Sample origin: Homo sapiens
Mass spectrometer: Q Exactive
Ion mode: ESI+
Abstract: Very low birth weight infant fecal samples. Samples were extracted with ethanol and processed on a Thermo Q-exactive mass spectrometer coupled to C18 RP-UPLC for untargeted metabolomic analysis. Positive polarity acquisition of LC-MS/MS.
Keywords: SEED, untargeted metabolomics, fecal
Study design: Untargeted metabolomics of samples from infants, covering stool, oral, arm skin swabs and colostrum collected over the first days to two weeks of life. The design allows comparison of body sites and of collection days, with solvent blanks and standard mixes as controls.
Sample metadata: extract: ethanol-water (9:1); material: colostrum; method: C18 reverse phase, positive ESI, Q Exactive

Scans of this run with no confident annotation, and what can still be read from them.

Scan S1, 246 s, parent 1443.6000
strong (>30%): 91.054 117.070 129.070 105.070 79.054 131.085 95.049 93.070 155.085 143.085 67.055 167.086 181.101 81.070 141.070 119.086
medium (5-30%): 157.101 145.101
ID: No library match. No confident formula. Low-mass fragments fit 157.101 C12H13+, 155.085 C12H11+, 145.101 C11H13+, 143.085 C11H11+, 141.070 C11H9+, 131.085 C10H11+, 129.070 C10H9+, 119.086 C9H11+, 117.070 C9H9+, 105.070 C8H9+, 93.070 C7H9+, 91.054 C7H7+, 81.070 C6H9+, 79.054 C6H7+, 67.055 C5H7+.

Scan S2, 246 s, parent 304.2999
strong (>30%): 304.299 [C21H38N+ (precursor)] 91.054 [C7H7+]
medium (5-30%): 212.237 [C14H30N+ (C7H8 lost)] 58.066 [C3H8N+] 95.086 [C7H11+]
weak (<5%): 81.070 [C6H9+] 213.241 85.065 69.070 [C5H9+] 109.101 [C8H13+] 92.058 211.205 83.086 [C6H11+] 89.023 203.180 [C15H23+] 67.055 [C5H7+] 123.117 [C9H15+] 97.101 [C7H13+]
ID: [M]+ of C21H38N; a weak lead is Benzododecinium, CCCCCCCCCCCC[N+](C)(C)Cc1ccccc1 or something close to it. Class: Benzene and substituted derivatives.
Structure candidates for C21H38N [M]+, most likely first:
Benzododecinium, CCCCCCCCCCCC[N+](C)(C)Cc1ccccc1, p=0.51
none of these, p=0.49

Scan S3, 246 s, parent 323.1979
strong (>30%): 137.000 [C3H6O4P+]
medium (5-30%): 211.073 [C7H16O5P+] 155.010 [C3H8O5P+] 267.135 [C11H24O5P+ (C4H8 lost)]
weak (<5%): 193.062 [C7H14O4P+] 138.003 323.197 [C15H32O5P+ (precursor)] 109.005
ID: Likely butyl 3-dibutoxyphosphorylpropanoate, CCCCOC(=O)CCP(=O)(OCCCC)OCCCC (C15H31O5P, [M+H]+). Class: Organic phosphonic acids and derivatives.
Structure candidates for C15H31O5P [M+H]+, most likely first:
butyl 3-dibutoxyphosphorylpropanoate, CCCCOC(=O)CCP(=O)(OCCCC)OCCCC, p=0.73
none of these, p=0.27

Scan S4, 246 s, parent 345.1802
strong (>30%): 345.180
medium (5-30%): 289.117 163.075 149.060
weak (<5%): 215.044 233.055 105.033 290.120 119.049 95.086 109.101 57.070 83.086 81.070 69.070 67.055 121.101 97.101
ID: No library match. Ranked ion formulas (unconfirmed): C19H25N2O4+ (score 0.54, explains 95%). If right, neutral C19H24N2O4, [M+H]+. Under C19H25N2O4+: main product ions: 289.117 C15H17N2O4+, 233.055 C11H9N2O4+, 215.044 C11H7N2O3+, 163.075 C10H11O2+, 149.060 C9H9O2+, 121.101 C9H13+, 119.049 C8H7O+, 109.101 C8H13+, 105.033 C7H5O+, 97.101 C7H13+, 95.086 C7H11+, 83.086 C6H11+, 81.070 C6H9+, 69.070 C5H9+, 67.055 C5H7+, 57.070 C4H9+. Neutral losses: C4H8 to 289.117.

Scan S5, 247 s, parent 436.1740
strong (>30%): 209.060 [C14H9O2+] 180.990
medium (5-30%): 149.060 [C9H9O2+] 95.086 [C7H11+] 81.070 [C6H9+] 109.102 [C8H13+] 57.071 [C4H9+] 83.086 [C6H11+] 93.070 [C7H9+] 107.086 [C8H11+] 71.086 [C5H11+] 133.086 89.060 210.064 125.096 [C8H13O+] 121.102 [C9H13+] 71.050 [C4H7O+] 69.070 [C5H9+]
ID: Ion C25H26NO6+, likely [M+NH4]+ of C25H22O6; structure open.
Structure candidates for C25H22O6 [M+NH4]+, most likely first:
O=C(OCCOCCOC(=O)c1ccccc1C(=O)c1ccccc1)c1ccccc1 (in silico), p=0.22
none of these, p=0.78

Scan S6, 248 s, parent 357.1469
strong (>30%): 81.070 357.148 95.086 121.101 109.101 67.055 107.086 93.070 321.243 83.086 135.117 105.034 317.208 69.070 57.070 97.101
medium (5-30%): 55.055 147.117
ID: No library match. Ranked ion formulas (unconfirmed): C24H21O3+ (score 0.17, explains 90%). Low-mass fragments fit 147.117 C11H15+, 135.117 C10H15+, 121.101 C9H13+, 109.101 C8H13+, 107.086 C8H11+, 97.101 C7H13+, 95.086 C7H11+, 93.070 C7H9+, 83.086 C6H11+, 81.070 C6H9+, 69.070 C5H9+, 67.055 C5H7+, 57.070 C4H9+, 55.055 C4H7+.

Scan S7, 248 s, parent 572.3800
strong (>30%): 89.060 [C4H9O2+] 133.086 [C6H13O3+] 59.050 [C3H7O+] 71.086 [C5H11+]
medium (5-30%): 87.044 [C4H7O2+] 125.096 [C8H13O+] 109.101 [C8H13+] 57.070 [C4H9+] 227.128 [C12H19O4+] 93.070 [C7H9+] 73.029 [C3H5O2+] 107.086 [C8H11+] 95.086 [C7H11+] 81.070 [C6H9+] 85.101 [C6H13+] 97.101 [C7H13+] 121.065 [C8H9O+] 177.113 [C8H17O4+]
ID: Ion formula probably C30H54NO9+. Another ion of the same compound would help confirm this.

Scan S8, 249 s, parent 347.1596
strong (>30%): 347.160 [C14H29NaO6P+ (precursor)] 291.096 [C10H21NaO6P+ (C4H8 lost)] 163.076 [C10H11O2+] 105.034 [C7H5O+]
medium (5-30%): 235.034 [C6H13NaO6P+] 168.138 95.086 [C7H11+] 155.068 [C6H12NaO3+] 84.045 81.070 [C6H9+] 149.060 [C9H9O2+] 226.180 109.101 [C8H13+] 67.055 [C5H7+] 83.086 [C6H11+] 140.144 69.070 [C5H9+] 107.086 [C8H11+]
ID: Ion C14H29NaO6P+, likely [M+Na]+ of C14H29O6P; structure open. This scan alone may not settle the call.
Structure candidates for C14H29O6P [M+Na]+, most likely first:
CCCCOC(=O)COP(=O)(OCCCC)OCCCC (in silico), p=0.14
none of these, p=0.86
